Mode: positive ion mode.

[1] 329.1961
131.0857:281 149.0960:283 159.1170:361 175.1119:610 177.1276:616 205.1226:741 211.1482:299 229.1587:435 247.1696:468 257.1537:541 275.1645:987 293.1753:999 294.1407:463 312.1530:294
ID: Tentative composition C17H29O6+. (p = 0.78). Elutes at 6.1 min.
Fragment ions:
131.0857 = C10H11+
149.0960 = C10H13O+
159.1170 = C12H15+
175.1119 = C12H15O+
177.1276 = C12H17O+
211.1482 = C16H19+
229.1587 = C16H21O+
247.1696 = C16H23O2+ (loss of CH6O4)
257.1537 = C17H21O2+ (loss of H8O4)
275.1645 = C17H23O3+ (loss of 3 H2O)
293.1753 = C17H25O4+ (loss of 2 H2O)

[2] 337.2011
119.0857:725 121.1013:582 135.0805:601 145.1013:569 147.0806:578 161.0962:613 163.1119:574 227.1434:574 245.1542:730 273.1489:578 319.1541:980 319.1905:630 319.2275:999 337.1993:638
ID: Composition C19H29O5+; not identified further. (p = 1.00). Elutes at 6.9 min.
Fragment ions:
119.0857 = C9H11+
121.1013 = C9H13+
135.0805 = C9H11O+
145.1013 = C11H13+
147.0806 = C10H11O+
161.0962 = C11H13O+
163.1119 = C11H15O+
227.1434 = C16H19O+
245.1542 = C16H21O2+ (loss of C3H8O3)
273.1489 = C17H21O3+ (loss of C2H8O2)
319.1905 = C19H27O4+ (loss of H2O)
337.1993 = C19H29O5+ (precursor)

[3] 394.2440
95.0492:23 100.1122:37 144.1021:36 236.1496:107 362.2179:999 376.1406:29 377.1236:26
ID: Ion C18H36NO8+, likely [M+H]+ of C18H35NO8; structure open. (p = 0.71). Elutes at 3.3 min.
Fragment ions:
236.1496 = C10H22NO5+
362.2179 = C17H32NO7+ (loss of CH4O)

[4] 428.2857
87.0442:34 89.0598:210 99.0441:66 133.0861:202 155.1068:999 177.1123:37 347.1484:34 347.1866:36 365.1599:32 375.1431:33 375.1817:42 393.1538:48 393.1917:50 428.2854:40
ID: Ion C19H42NO9+, likely [M+NH4]+ of C19H38O9; structure open. (p = 0.90). Elutes at 6.2 min.
Fragment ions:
89.0598 = C4H9O2+
99.0441 = C5H7O2+
133.0861 = C6H13O3+
155.1068 = C9H15O2+
428.2854 = C19H42NO9+ (precursor)

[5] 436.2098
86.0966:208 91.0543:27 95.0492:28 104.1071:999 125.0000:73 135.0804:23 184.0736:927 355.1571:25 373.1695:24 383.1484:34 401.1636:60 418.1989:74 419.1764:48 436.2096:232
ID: Tentative composition C19H35NO8P+. (p = 0.66). Elutes at 4.8 min.
Fragment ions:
86.0966 = C5H12N+
104.1071 = C5H14NO+
125.0000 = C2H6O4P+
184.0736 = C5H15NO4P+
418.1989 = C19H33NO7P+ (loss of H2O)
436.2096 = C19H35NO8P+ (precursor)

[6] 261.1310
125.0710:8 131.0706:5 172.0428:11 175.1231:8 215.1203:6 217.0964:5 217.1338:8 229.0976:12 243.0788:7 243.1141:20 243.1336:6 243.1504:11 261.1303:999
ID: Composition C10H22NaO6+; not identified further. This ion alone may not settle the call. Elutes at 0.7 min.

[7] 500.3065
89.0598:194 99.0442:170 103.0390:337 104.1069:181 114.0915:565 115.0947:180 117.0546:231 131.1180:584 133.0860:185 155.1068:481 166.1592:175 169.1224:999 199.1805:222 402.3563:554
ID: Composition C22H46NO11+; not identified further. Likely class: Carboxylic acids and derivatives. This scan alone may not settle the call. (p = 0.95). Elutes at 6.8 min.
Fragment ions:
89.0598 = C4H9O2+
99.0442 = C5H7O2+
103.0390 = C4H7O3+
117.0546 = C5H9O3+
133.0860 = C6H13O3+
155.1068 = C9H15O2+
166.1592 = C11H20N+
169.1224 = C10H17O2+

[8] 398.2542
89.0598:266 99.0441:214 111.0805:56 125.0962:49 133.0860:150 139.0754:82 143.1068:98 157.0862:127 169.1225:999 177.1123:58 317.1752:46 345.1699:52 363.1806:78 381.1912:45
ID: Ranked ion formulas (unconfirmed): C21H36NO6+ (88% of fragment height). If C21H36NO6+: fragment formulas: 317.1752 C19H25O4+, 169.1225 C10H17O2+, 157.0862 C8H13O3+, 143.1068 C8H15O2+, 139.0754 C8H11O2+, 125.0962 C8H13O+, 111.0805 C7H11O+, 99.0441 C5H7O2+. Elutes at 6.8 min.

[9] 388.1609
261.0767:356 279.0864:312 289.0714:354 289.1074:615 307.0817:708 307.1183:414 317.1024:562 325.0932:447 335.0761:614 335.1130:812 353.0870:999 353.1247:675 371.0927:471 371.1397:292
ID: Ion C17H26NO9+, likely [M+NH4]+ of C17H22O9; structure open. (p = 0.98). Elutes at 0.7 min.
Fragment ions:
261.0767 = C14H13O5+
279.0864 = C14H15O6+
289.0714 = C15H13O6+ (loss of C2H13NO3)
289.1074 = C16H17O5+ (loss of CH9NO4)
307.0817 = C15H15O7+ (loss of C2H11NO2)
307.1183 = C16H19O6+ (loss of CH7NO3)
317.1024 = C17H17O6+ (loss of H9NO3)
335.1130 = C17H19O7+ (loss of 2 H2O + NH3)

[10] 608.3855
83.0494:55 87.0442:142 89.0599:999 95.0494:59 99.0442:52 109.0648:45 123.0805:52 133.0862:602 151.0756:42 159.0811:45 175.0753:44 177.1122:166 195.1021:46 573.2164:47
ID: [M+NH4]+ of C26H54O14, probably HO-PEG13-OH, OCCOCCOCCOCCOCCOCCOCCOCCOCCOCCOCCOCCOCCO. Likely class: Organooxygen compounds. (p = 0.75). Elutes at 4.5 min.
Possible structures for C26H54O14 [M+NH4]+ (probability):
HO-PEG13-OH, OCCOCCOCCOCCOCCOCCOCCOCCOCCOCCOCCOCCOCCO, p=0.75
something else, p=0.25
Fragment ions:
83.0494 = C5H7O+
87.0442 = C4H7O2+
89.0599 = C4H9O2+ from *CCOCCO
95.0494 = C6H7O+
99.0442 = C5H7O2+
109.0648 = C7H9O+
123.0805 = C8H11O+
133.0862 = C6H13O3+ from *CCOCCOCCO
151.0756 = C9H11O2+
159.0811 = C11H11O+
175.0753 = C11H11O2+
177.1122 = C8H17O4+ from *CCOCCOCCOCCO
195.1021 = C11H15O3+

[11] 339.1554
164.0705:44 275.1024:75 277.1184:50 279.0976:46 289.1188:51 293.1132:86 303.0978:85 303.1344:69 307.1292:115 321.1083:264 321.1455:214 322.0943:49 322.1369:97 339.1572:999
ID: Composition C16H23N2O6+; not identified further. (p = 0.94). Elutes at 0.7 min.
Possible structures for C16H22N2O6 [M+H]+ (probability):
Pyriferine b, C=C1CCC(OC)C(=O)C1=C(O)C1(C)NC(=O)CCC(N)C(=O)O1, p=0.13
something else, p=0.87
Fragment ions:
164.0705 = C9H10NO2+
275.1024 = C14H15N2O4+ (loss of C2H8O2)
277.1184 = C14H17N2O4+ (loss of C2H6O2)
279.0976 = C13H15N2O5+ (loss of C3H8O)
289.1188 = C15H17N2O4+ (loss of CH6O2)
293.1132 = C14H17N2O5+ (loss of C2H6O)
303.1344 = C16H19N2O4+ (loss of 2 H2O)
307.1292 = C15H19N2O5+ (loss of CH4O)
321.1455 = C16H21N2O5+ (loss of H2O)
339.1572 = C16H23N2O6+ (precursor)

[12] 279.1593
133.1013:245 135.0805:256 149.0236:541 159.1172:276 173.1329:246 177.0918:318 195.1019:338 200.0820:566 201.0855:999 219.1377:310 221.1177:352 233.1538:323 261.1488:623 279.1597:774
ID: Ion C16H23O4+, likely [M+H]+ of C16H22O4; structure open. (p = 0.85). Elutes at 7.3 min.
Fragment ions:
133.1013 = C10H13+
135.0805 = C9H11O+
149.0236 = C8H5O3+
159.1172 = C12H15+
173.1329 = C13H17+
177.0918 = C11H13O2+
195.1019 = C11H15O3+ (loss of C5H8O)
219.1377 = C14H19O2+ (loss of C2H4O2)
221.1177 = C13H17O3+ (loss of C3H6O)
233.1538 = C15H21O2+ (loss of CH2O2)
261.1488 = C16H21O3+ (loss of H2O)
279.1597 = C16H23O4+ (precursor)

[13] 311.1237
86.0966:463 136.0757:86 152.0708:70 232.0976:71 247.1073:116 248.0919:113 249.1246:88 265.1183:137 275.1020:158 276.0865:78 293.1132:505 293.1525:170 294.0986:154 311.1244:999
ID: Ion C14H19N2O6+, likely [M+H]+ of C14H18N2O6; structure open. (p = 0.85). Elutes at 1.4 min.
Fragment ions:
86.0966 = C5H12N+
136.0757 = C8H10NO+
152.0708 = C8H10NO2+
232.0976 = C13H14NO3+ (loss of CH5NO3)
247.1073 = C13H15N2O3+ (loss of CH2O2 + H2O)
248.0919 = C13H14NO4+ (loss of CH5NO2)
249.1246 = C13H17N2O3+ (loss of CH2O3)
265.1183 = C13H17N2O4+ (loss of CH2O2)
275.1020 = C14H15N2O4+ (loss of 2 H2O)
276.0865 = C14H14NO5+ (loss of H2O + NH3)
293.1132 = C14H17N2O5+ (loss of H2O)
311.1244 = C14H19N2O6+ (precursor)

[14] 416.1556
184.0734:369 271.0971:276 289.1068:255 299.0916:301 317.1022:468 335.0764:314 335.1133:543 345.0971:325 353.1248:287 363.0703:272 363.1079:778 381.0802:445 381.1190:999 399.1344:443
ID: Ranked ion formulas (unconfirmed): C18H26NO10+ (72% of fragment height). If C18H26NO10+: assigned ions: 381.1190 C18H21O9+, 363.1079 C18H19O8+, 345.0971 C18H17O7+, 335.1133 C17H19O7+, 335.0764 C16H15O8+, 317.1022 C17H17O6+, 299.0916 C17H15O5+, 289.1068 C16H17O5+, 271.0971 C16H15O4+. Precursor loses H2O + NH3 to 381.1190. Elutes at 0.7 min.

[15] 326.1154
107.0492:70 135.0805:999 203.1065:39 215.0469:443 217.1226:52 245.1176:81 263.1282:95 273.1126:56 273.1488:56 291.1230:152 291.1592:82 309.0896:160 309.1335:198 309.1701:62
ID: Tentatively CC(C)(c1ccc(O)cc1)c1ccc(OP(=O)(O)O)cc1 (C15H17O5P, [M+NH4]+). (p = 0.53). Elutes at 5.5 min.
Possible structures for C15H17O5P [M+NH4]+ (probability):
CC(C)(c1ccc(O)cc1)c1ccc(OP(=O)(O)O)cc1, p=0.53
something else, p=0.47
Fragment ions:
107.0492 = C7H7O+
135.0805 = C9H11O+
215.0469 = C9H12O4P+
217.1226 = C14H17O2+
309.0896 = C15H18O5P+ (loss of NH3)

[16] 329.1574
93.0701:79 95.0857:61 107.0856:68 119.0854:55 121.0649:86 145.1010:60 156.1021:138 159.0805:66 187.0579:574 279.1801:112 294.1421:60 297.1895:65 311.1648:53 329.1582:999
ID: Tentative composition C14H26NaO7+. This spectrum alone may not be enough to confirm it. (p = 0.64). Elutes at 6.7 min.
Fragment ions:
93.0701 = C7H9+
95.0857 = C7H11+
107.0856 = C8H11+
119.0854 = C9H11+
121.0649 = C8H9O+
145.1010 = C11H13+
159.0805 = C11H11O+
187.0579 = C6H12NaO5+
329.1582 = C14H26NaO7+ (precursor)

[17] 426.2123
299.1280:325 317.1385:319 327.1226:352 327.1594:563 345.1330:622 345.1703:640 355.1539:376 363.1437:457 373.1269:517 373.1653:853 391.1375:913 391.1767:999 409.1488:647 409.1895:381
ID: Ion C21H32NO8+, likely [M+NH4]+ of C21H28O8; structure open. (p = 0.96). Elutes at 5.2 min.
Fragment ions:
299.1280 = C18H19O4+
317.1385 = C18H21O5+
327.1226 = C19H19O5+ (loss of C2H13NO3)
327.1594 = C20H23O4+ (loss of CH9NO4)
345.1330 = C19H21O6+ (loss of C2H11NO2)
345.1703 = C20H25O5+ (loss of CH7NO3)
355.1539 = C21H23O5+ (loss of H9NO3)
363.1437 = C19H23O7+ (loss of C2H9NO)
373.1653 = C21H25O6+ (loss of 2 H2O + NH3)

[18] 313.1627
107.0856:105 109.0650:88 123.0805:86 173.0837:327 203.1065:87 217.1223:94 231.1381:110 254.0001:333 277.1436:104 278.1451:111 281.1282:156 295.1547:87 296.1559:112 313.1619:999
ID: Ion C14H26NaO6+, likely [M+Na]+ of C14H26O6; structure open. This ion alone may not settle the call. (p = 0.89). Elutes at 5.6 min.
Fragment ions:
107.0856 = C8H11+
109.0650 = C7H9O+
123.0805 = C8H11O+
203.1065 = C13H15O2+
217.1223 = C14H17O2+ (loss of H9NaO4)
313.1619 = C14H26NaO6+ (precursor)

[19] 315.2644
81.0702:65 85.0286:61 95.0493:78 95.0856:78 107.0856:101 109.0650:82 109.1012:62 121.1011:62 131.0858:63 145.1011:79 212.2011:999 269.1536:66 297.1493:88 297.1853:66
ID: Tentative composition C17H35N2O3+. (p = 0.57). Elutes at 6.9 min.
Possible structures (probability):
2-[3-(decanoylamino)propyl-dimethylazaniumyl]acetate, CCCCCCCCCC(=O)NCCC[N+](C)(C)CC(=O)[O-] as [M+H]+, p=0.20
carboxymethyl-[3-(decanoylamino)propyl]-dimethylazanium, CCCCCCCCCC(=O)NCCC[N+](C)(C)CC(=O)O as [M]+, p=0.06
something else, p=0.74
Fragment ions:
81.0702 = C6H9+
85.0286 = C4H5O2+
95.0493 = C6H7O+
95.0856 = C7H11+
107.0856 = C8H11+
109.0650 = C7H9O+
109.1012 = C8H13+
121.1011 = C9H13+
131.0858 = C10H11+
145.1011 = C11H13+
212.2011 = C13H26NO+

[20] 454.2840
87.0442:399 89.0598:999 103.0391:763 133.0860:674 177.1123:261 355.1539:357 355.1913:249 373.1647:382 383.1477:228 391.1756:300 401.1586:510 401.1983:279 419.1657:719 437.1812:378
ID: By mass alone: 133.0860 C6H13O3+, 103.0391 C4H7O3+, 89.0598 C4H9O2+, 87.0442 C4H7O2+. Elutes at 5.9 min.

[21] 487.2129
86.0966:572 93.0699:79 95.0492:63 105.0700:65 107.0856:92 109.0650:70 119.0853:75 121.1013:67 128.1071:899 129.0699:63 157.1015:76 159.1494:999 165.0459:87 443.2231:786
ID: Ranked ion formulas (unconfirmed): C31H27N4O2+ (96% of fragment height); C18H35N2O13+ (96% of fragment height). Precursor loses CO2 to 443.2231. By mass alone: 159.1494 C8H19N2O+, 157.1015 C12H13+, 129.0699 C10H9+, 128.1071 C7H14NO+, 121.1013 C9H13+, 119.0853 C9H11+, 109.0650 C7H9O+, 107.0856 C8H11+, 105.0700 C8H9+, 95.0492 C6H7O+, 93.0699 C7H9+, 86.0966 C5H12N+. Elutes at 7.4 min.

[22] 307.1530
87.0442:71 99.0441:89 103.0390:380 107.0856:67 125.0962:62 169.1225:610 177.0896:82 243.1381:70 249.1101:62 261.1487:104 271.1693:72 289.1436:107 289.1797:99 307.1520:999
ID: Precursor loses H2O to 289.1436, CH2O2 to 261.1487, CH2O2 + H2O to 243.1381. By mass alone: 169.1225 C10H17O2+, 125.0962 C8H13O+, 107.0856 C8H11+, 103.0390 C4H7O3+, 99.0441 C5H7O2+, 87.0442 C4H7O2+. Elutes at 6.2 min.

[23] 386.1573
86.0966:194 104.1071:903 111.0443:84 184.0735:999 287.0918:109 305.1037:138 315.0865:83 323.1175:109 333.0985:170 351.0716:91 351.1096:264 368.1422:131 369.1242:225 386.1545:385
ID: Tentatively the lipid LPC 6:1;O2 (C14H28NO9P, [M+H]+). (p = 0.68). Elutes at 1.6 min.
Fragment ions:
86.0966 = C5H12N+
104.1071 = C5H14NO+
111.0443 = C6H7O2+
184.0735 = C5H15NO4P+
287.0918 = C12H18NO5P+•
386.1545 = C14H29NO9P+ (precursor)

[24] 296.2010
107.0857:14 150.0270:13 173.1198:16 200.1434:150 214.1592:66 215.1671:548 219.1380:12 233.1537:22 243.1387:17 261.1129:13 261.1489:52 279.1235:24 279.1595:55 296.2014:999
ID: Tentative composition C20H26NO+. (p = 0.87). Elutes at 6.9 min.
Fragment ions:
200.1434 = C14H18N+ (loss of C6H8O)
214.1592 = C15H20N+ (loss of C5H6O)
215.1671 = C15H21N+•
296.2014 = C20H26NO+ (precursor)

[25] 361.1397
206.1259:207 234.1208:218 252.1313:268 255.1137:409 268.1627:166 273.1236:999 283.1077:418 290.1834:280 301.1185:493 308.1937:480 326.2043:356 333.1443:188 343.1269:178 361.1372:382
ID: Tentative composition C18H21N2O6+. Elutes at 5.3 min.

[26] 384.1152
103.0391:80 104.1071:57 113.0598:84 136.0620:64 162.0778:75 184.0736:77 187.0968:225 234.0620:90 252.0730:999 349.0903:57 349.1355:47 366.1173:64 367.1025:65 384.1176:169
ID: Tentatively S-N6-succinyladenosine, O=C(O)CC(Nc1ncnc2c1ncn2C1OC(CO)C(O)C1O)C(=O)O (C14H17N5O8, [M+H]+). Likely class: Purine nucleosides. (p = 0.58). Elutes at 2.0 min.
Possible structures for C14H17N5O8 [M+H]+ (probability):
S-N6-succinyladenosine, O=C(O)CC(Nc1ncnc2c1ncn2C1OC(CO)C(O)C1O)C(=O)O, p=0.58
something else, p=0.42
Fragment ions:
103.0391 = C4H7O3+
113.0598 = C6H9O2+
136.0620 = C5H6N5+
162.0778 = C7H8N5+
187.0968 = C9H15O4+
252.0730 = C9H10N5O4+
384.1176 = C14H18N5O8+ (precursor)

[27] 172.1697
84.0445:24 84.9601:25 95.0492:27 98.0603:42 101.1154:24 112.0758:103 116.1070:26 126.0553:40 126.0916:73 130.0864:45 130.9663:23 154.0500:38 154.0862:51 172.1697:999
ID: Tentative composition C10H22NO+. Elutes at 0.9 min.

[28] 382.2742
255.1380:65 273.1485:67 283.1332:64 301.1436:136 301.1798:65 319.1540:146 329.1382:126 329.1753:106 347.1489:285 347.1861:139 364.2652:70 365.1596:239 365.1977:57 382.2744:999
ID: Unknown. Elutes at 6.0 min.

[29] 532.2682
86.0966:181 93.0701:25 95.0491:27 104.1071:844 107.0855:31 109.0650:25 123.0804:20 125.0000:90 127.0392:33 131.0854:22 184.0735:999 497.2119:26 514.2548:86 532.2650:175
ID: Ranked ion formulas (unconfirmed): C25H43NO9P+ (91% of fragment height); C32H38NO6+ (83% of fragment height). By mass alone: 104.1071 C5H14NO+, 86.0966 C5H12N+. Elutes at 7.0 min.

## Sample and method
Source given for the study: Ocean Environmental Samples
MS platform: Q Exactive
Study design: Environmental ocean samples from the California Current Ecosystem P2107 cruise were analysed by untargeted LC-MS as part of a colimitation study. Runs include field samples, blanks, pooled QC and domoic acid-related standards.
Method: Q Exactive
Project: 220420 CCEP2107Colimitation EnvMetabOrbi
Tags: Ocean
